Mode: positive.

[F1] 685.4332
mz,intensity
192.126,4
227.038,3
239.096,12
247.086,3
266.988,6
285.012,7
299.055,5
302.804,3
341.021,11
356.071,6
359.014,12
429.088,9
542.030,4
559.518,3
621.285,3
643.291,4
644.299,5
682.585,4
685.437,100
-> The ion is C42H63NaO4P+. This ion alone may not settle the call. tR 6.9 min.

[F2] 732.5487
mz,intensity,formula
87.051,6,
89.061,24,
131.061,5,
133.087,100,
135.098,5,
173.085,5,
175.100,11,
177.114,95,
178.116,11,
193.109,6,
195.004,15,
221.142,9,
222.156,6,
265.163,13,C12H25O6+
267.188,5,
309.179,9,
353.262,5,
437.191,7,
441.278,6,
442.277,7,
503.304,9,C22H47O12+
537.488,5,C34H65O4+
547.330,59,C24H51O13+
548.337,12,
549.347,6,
645.018,5,
716.516,5,C35H74NO13+ loss of CH4
732.544,51,C36H78NO13+ precursor
-> Ion formula probably C36H78NO13+. Class: Organooxygen compounds. Confidence 0.86. tR 6.4 min.

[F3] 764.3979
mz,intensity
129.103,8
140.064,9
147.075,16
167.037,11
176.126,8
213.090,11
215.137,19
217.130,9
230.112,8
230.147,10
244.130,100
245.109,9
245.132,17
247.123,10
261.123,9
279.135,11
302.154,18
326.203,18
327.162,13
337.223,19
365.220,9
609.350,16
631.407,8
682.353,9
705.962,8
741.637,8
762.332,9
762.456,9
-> Fragments with one fitting formula: 147.075 C5H11N2O3+, 129.103 C6H13N2O+. tR 5.1 min.

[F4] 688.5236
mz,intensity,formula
89.061,23,C4H9O2+
133.085,100,C6H13O3+
134.092,5,
135.092,6,
170.114,6,
175.093,12,
177.113,37,C8H17O4+
178.115,14,
203.132,6,
215.253,5,
221.136,19,C10H21O5+
239.164,6,C14H23O3+
252.185,6,
265.155,8,
266.179,8,
297.099,6,
385.203,6,
388.085,5,
415.261,12,
431.407,6,C26H55O4+
459.276,7,C20H43O11+
503.307,65,C22H47O12+
504.320,22,
505.329,6,
675.010,5,
685.436,12,
686.404,5,
688.521,27,C34H74NO12+ precursor
-> Likely formula C34H70O12 ([M+NH4]+, ion C34H74NO12+). Class: Organooxygen compounds. This scan alone may not settle the call. Confidence 0.70. tR 6.4 min.

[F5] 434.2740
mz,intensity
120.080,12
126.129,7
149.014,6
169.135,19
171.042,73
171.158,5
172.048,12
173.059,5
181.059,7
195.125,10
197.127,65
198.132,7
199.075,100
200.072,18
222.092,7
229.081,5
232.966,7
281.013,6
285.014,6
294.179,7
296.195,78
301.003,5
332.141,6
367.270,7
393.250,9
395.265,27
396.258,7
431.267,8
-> Fragments with one fitting formula: 169.135 C9H17N2O+, 126.129 C8H16N+, 120.080 C8H10N+. tR 5.4 min.

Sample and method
Organism: Staphylococcus aureus
Mass spectrometer: impact
Strain: D712
Medium: RPMI + 10% LB
Time: 3.00 h
Method: positive polarity, MS2
Title: U01 Untargeted tandem-MS-based metabolomics of multiple Staphylococcus aureus strains
